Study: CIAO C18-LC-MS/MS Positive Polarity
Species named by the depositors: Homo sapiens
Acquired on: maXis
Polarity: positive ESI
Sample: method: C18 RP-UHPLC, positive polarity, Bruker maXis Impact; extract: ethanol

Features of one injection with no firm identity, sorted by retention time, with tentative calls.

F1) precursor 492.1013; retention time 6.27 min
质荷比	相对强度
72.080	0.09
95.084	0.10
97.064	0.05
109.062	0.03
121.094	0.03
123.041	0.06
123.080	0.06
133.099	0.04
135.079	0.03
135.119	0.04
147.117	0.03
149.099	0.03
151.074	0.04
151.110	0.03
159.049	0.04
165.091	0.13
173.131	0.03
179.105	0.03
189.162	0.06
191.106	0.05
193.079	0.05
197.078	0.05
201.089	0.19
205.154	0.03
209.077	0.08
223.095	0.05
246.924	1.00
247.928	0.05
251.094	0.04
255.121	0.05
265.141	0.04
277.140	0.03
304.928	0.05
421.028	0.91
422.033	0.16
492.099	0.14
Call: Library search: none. Formula: undetermined. Low-mass fragments fit 72.080 C4H10N+.

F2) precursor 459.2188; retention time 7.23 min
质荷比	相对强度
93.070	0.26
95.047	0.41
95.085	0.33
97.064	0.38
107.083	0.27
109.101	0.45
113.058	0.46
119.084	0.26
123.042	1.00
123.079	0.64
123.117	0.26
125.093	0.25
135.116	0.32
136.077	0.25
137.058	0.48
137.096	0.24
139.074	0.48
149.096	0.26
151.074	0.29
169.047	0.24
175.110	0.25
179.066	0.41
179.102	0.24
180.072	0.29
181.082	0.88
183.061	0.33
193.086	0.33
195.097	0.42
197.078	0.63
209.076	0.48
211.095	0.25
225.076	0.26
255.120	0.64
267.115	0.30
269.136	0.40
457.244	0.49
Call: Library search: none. Formula: undetermined. Low-mass fragments fit 137.096 C9H13O+, 135.116 C10H15+, 123.117 C9H15+, 109.101 C8H13+, 95.085 C7H11+, 93.070 C7H9+.

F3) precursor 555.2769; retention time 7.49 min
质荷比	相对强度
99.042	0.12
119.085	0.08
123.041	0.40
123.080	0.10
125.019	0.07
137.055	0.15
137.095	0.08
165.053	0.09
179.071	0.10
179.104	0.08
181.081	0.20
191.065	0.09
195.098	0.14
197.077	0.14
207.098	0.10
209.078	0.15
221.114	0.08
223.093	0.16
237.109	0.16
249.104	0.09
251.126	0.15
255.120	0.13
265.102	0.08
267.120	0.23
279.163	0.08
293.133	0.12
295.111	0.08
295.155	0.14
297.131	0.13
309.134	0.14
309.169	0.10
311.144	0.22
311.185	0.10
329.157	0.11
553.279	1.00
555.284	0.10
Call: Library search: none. Formula: undetermined. Low-mass fragments fit 119.085 C9H11+.

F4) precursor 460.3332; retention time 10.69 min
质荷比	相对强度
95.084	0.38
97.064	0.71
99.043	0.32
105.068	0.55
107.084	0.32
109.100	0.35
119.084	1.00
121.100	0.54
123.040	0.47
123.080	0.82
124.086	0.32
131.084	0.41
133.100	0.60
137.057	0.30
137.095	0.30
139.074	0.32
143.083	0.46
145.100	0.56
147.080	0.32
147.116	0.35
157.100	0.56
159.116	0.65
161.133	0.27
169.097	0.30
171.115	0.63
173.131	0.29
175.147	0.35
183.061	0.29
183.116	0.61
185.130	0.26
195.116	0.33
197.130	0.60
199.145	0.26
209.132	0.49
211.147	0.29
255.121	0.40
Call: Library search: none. Formula: undetermined. Low-mass fragments fit 173.131 C13H17+, 171.115 C13H15+, 159.116 C12H15+, 157.100 C12H13+, 147.116 C11H15+, 145.100 C11H13+, 133.100 C10H13+, 131.084 C10H11+, 121.100 C9H13+, 119.084 C9H11+, 109.100 C8H13+, 97.064 C6H9O+, 95.084 C7H11+.

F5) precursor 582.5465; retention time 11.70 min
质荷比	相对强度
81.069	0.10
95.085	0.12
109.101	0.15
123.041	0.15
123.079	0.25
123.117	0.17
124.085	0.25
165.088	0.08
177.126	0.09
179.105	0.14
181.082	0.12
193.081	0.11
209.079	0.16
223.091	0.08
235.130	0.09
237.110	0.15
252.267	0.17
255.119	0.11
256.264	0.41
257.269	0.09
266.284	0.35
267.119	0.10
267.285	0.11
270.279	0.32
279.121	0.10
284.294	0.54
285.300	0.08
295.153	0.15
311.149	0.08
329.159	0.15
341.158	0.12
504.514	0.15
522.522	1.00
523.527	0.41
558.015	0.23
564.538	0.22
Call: Tentative composition C36H72NO4+. Confidence 0.80.
Fragment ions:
- 81.069 C6H9+
- 95.085 C7H11+
- 109.101 C8H13+
- 123.117 C9H15+
- 177.126 C12H17O+
- 179.105 C11H15O2+
- 252.267 C17H34N+
- 266.284 C18H36N+
- 284.294 C18H38NO+
- 522.522 C34H68NO2+ (loss of C2H4O2)
